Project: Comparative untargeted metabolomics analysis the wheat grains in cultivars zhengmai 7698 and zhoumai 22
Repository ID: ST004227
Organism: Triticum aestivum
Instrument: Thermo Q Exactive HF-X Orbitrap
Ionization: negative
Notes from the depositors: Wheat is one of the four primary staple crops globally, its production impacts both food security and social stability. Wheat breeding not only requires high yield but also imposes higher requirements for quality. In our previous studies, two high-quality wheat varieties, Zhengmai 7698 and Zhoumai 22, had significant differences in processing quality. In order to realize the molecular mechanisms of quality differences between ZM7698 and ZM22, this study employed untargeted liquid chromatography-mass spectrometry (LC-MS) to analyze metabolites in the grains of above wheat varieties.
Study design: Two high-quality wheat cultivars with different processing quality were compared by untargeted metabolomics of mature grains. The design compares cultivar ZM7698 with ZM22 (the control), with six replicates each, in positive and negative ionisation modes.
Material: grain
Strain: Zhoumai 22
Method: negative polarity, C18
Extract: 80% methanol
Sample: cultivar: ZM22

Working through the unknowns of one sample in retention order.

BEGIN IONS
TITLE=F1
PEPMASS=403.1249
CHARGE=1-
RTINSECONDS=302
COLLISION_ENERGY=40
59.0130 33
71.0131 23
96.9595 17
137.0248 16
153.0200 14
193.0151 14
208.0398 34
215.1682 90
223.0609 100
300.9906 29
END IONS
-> Neutral losses: C6H12O6 to 223.0609. Formula: undetermined. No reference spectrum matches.

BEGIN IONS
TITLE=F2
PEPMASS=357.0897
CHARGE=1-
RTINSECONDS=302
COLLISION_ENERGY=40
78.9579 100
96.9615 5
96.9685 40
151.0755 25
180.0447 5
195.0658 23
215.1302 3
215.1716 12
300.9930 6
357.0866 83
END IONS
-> Ion formula probably C11H22N2O7PS-.
Peak assignments: 357.0866: C11H22N2O7PS- precursor; 195.0658: C10H11O4- loss of CH11N2O3PS; 151.0755: C9H11O2-; 96.9685: H2O4P-; 78.9579: O3P-

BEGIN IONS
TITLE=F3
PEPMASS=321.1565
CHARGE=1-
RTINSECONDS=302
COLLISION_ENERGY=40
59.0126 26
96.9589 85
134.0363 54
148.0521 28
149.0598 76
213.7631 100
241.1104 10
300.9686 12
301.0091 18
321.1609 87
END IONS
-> Formula: undetermined. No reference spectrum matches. The spectrum may be mixed.

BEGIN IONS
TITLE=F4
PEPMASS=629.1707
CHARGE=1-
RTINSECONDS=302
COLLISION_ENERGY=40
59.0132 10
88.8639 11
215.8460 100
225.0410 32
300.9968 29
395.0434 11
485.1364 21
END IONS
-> Ion formula probably C25H34NaO17-. This ion alone may not settle the call. Some main peaks are unassigned, so the spectrum may be mixed.

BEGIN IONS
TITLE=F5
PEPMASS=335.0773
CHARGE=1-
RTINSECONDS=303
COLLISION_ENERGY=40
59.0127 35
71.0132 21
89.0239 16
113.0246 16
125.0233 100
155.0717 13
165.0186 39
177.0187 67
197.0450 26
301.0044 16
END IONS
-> Ion formula probably C16H15O8-. The spectrum may be mixed.
Peak assignments: 197.0450: C9H9O5- loss of C7H6O3; 177.0187: C9H5O4- loss of C7H10O4; 165.0186: C8H5O4- loss of C8H10O4; 125.0233: C6H5O3-; 113.0246: C5H5O3-; 89.0239: C3H5O3-; 71.0132: C3H3O2-; 59.0127: C2H3O2-

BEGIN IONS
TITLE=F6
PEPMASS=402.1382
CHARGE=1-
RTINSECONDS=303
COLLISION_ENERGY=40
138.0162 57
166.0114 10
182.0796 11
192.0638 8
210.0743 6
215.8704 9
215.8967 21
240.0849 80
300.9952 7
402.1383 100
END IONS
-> Neutral losses: C6H10O5 to 240.0849. Formula: undetermined. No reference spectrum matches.

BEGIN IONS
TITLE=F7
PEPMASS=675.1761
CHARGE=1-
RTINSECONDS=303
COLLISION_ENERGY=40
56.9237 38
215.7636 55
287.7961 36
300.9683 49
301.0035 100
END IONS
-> Ion formula probably C26H36NaO19-. This ion alone may not settle the call.

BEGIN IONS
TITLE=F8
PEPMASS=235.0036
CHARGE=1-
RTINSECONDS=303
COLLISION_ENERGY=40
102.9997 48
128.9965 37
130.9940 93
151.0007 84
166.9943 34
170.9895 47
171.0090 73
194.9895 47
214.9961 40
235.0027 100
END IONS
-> Neutral losses: HF to 214.9961. Formula: undetermined. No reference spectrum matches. The spectrum may be mixed.

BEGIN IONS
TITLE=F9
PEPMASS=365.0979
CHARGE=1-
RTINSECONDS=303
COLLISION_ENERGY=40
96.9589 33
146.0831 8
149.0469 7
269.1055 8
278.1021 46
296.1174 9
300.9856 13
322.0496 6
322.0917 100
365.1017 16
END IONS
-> Composition C15H14N6NaO4-; not identified further. This ion alone may not settle the call. The spectrum may be mixed.

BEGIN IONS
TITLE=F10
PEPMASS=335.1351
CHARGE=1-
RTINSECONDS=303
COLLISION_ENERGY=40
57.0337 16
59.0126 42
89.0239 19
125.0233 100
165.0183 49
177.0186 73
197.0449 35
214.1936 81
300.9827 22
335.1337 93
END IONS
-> Ion formula probably C14H23O9-. The spectrum may be mixed.
Peak assignments: 335.1337: C14H23O9- precursor; 177.0186: C9H5O4- loss of C5H18O5; 165.0183: C8H5O4- loss of C6H18O5; 125.0233: C6H5O3-; 89.0239: C3H5O3-; 59.0126: C2H3O2-; 57.0337: C3H5O-

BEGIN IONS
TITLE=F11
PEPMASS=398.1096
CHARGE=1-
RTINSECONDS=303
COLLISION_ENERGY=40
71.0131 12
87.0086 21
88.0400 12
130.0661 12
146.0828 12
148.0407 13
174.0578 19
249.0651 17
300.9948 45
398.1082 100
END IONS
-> Composition C17H20NO10-; not identified further.

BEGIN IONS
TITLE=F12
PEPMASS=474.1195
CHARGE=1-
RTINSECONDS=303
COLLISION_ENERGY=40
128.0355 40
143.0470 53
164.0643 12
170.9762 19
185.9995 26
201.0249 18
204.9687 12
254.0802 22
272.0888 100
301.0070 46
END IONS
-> Ion formula probably C18H24N3O10S-.
Peak assignments: 272.0888: C12H16O7-•; 201.0249: C4H9O9-; 143.0470: C8H5N3-•; 128.0355: C5H6NO3-
Possible structures for C18H25N3O10S [M-H]- (probability): NC(CCC(=O)NC(CSc1cc(CCOO)cc(O)c1O)C(=O)NCC(=O)O)C(=O)O (in silico) (0.14); other (0.86)

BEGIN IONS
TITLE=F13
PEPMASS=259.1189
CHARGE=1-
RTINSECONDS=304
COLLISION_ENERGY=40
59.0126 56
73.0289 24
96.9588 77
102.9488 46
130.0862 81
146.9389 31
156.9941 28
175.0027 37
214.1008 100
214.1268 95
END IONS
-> Formula: undetermined. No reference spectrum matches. The spectrum may be mixed.

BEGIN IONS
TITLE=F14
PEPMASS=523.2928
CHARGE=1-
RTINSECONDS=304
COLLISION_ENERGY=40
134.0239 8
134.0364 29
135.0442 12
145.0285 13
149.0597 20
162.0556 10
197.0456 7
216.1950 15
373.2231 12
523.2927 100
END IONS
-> Formula candidates: C29H39N4O5- 0.35. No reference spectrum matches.

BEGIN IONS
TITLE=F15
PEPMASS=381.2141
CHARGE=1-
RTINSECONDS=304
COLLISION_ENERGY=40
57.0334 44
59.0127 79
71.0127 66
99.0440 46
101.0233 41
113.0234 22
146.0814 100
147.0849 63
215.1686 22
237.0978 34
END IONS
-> Formula candidates: C18H29N4O5- 0.47. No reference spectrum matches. The spectrum may be mixed.

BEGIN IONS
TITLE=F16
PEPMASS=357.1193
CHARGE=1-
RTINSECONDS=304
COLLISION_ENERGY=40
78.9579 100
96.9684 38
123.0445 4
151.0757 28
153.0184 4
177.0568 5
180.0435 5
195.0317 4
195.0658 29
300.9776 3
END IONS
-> Ion C16H21O9-, likely [M-H]- of C16H22O9; structure open. The spectrum may be mixed.

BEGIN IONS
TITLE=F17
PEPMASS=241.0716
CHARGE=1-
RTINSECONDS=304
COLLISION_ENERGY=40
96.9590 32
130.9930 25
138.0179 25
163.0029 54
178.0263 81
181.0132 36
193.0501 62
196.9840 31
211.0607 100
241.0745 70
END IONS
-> Neutral losses: CH2O to 211.0607. Formula candidates: C11H13O6- 0.94. If C11H13O6-: peaks explained: 211.0607 C10H11O5-, 193.0501 C10H9O4-, 181.0132 C8H5O5-. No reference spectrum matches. The spectrum may be mixed.

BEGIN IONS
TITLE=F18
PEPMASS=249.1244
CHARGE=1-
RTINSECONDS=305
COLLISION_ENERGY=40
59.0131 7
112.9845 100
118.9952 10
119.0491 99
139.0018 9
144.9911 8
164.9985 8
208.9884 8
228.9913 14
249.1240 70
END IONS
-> Formula: undetermined. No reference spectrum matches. The spectrum may be mixed.

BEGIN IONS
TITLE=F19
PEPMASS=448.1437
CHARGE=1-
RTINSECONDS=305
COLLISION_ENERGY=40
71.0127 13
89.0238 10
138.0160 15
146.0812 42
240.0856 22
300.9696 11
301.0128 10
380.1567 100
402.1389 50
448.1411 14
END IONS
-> Ion formula probably C16H27NNaO12-. This ion alone may not settle the call.

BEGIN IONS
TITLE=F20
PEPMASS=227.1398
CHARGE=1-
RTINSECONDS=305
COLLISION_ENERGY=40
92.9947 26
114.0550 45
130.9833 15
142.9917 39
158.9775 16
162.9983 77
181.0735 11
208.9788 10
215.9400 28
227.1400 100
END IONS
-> Formula: undetermined. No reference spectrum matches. The spectrum may be mixed.

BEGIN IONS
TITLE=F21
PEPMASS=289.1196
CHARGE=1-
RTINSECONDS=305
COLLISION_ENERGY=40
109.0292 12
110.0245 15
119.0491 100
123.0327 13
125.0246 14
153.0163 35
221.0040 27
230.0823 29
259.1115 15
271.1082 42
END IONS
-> Neutral losses: H2O to 271.1082. Formula: undetermined. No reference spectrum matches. The spectrum may be mixed.

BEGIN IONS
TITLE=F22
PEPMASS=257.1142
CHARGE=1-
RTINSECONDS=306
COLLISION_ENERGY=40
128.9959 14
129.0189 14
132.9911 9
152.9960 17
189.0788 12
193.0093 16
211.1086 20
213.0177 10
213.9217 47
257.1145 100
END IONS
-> Formula: undetermined. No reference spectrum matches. The spectrum may be mixed.

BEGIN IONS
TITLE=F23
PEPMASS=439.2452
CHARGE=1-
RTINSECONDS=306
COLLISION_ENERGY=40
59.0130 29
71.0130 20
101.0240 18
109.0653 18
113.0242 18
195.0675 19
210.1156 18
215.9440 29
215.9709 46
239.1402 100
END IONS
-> Formula: undetermined. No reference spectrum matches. The spectrum may be mixed.

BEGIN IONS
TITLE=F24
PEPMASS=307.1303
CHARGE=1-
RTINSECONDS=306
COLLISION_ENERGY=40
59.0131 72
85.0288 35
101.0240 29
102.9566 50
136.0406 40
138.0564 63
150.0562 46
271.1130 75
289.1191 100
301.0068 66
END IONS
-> Neutral losses: H2O to 289.1191. Formula: undetermined. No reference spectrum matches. The spectrum may be mixed.

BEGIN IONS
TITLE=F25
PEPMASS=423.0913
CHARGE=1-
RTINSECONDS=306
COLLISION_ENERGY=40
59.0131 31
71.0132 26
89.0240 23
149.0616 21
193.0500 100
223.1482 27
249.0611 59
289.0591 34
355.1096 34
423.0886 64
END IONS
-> Ion formula probably C17H20NaO11-. This ion alone may not settle the call. The spectrum may be mixed.
Peak assignments: 423.0886: C17H20NaO11- precursor; 249.0611: C9H13O8- loss of C8H7NaO3; 193.0500: C10H9O4-; 89.0240: C3H5O3-; 71.0132: C3H3O2-; 59.0131: C2H3O2-

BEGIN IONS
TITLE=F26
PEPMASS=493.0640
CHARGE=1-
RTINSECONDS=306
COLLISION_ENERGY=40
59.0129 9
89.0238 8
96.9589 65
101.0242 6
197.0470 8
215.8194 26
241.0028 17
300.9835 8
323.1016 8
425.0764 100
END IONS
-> Formula: undetermined. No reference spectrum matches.

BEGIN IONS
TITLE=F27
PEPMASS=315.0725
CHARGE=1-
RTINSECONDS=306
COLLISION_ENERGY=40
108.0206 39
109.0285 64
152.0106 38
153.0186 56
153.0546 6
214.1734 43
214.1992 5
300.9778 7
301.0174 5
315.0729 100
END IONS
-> Neutral losses: C6H10O5 to 153.0186. Formula: undetermined. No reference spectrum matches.

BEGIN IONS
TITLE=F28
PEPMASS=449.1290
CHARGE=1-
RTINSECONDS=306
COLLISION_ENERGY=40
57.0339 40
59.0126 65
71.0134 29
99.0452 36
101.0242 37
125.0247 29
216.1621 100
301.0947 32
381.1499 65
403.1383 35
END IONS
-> Ion formula probably C18H25O13-. This ion alone may not settle the call.

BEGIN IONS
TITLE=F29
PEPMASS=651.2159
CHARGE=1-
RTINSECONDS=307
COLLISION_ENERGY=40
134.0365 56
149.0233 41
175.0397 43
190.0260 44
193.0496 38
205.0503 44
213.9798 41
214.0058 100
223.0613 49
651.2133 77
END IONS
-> Formula: undetermined. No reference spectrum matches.

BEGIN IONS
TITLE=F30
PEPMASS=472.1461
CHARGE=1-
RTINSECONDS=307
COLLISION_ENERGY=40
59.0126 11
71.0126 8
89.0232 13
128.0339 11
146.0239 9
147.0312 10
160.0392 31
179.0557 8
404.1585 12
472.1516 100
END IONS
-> Formula: undetermined. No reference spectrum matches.

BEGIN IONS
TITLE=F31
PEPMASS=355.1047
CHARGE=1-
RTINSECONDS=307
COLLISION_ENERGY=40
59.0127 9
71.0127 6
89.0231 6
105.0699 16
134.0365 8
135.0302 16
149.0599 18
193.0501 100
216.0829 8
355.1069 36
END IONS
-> Tentatively COc1ccc(C=CC(=O)O)c(OC2OC(CO)C(O)C(O)C2O)c1 or a related isomer (C16H20O9, [M-H]-).
Peak assignments: 193.0501: C10H9O4- loss of C6H10O5; 149.0599: C9H9O2-; 105.0699: C8H9-; 89.0231: C3H5O3-; 71.0127: C3H3O2-; 59.0127: C2H3O2-
Possible structures for C16H20O9 [M-H]- (probability): 1-O-2'-Hydroxy-4'-methoxycinnamoyl-b-glucose, COc1ccc(C=CC(=O)OC2OC(CO)C(O)C(O)C2O)c(O)c1 (0.04); Feruloyl Hexoside, COc1cc(C=CC(=O)OC2OC(CO)C(O)C(O)C2O)ccc1O (0.03); COc1ccc(C=CC(=O)O)c(OC2OC(CO)C(O)C(O)C2O)c1 (0.03); other (0.90)

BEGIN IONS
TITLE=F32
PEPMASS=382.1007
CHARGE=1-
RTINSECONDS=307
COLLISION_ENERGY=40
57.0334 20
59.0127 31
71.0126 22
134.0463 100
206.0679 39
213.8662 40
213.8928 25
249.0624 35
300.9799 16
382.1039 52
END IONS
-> Neutral losses: C6H8O6 to 206.0679. Formula: undetermined. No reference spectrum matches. The spectrum may be mixed.

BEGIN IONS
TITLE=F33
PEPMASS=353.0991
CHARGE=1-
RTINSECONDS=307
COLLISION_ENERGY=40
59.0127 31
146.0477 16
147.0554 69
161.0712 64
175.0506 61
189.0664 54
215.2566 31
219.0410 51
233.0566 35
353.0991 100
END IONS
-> Formula: undetermined. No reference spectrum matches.

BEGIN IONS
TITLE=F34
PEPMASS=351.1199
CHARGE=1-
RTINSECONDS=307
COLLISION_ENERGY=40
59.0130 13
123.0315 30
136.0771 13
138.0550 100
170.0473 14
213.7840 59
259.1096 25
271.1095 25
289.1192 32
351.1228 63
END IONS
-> Formula: undetermined. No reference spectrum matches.
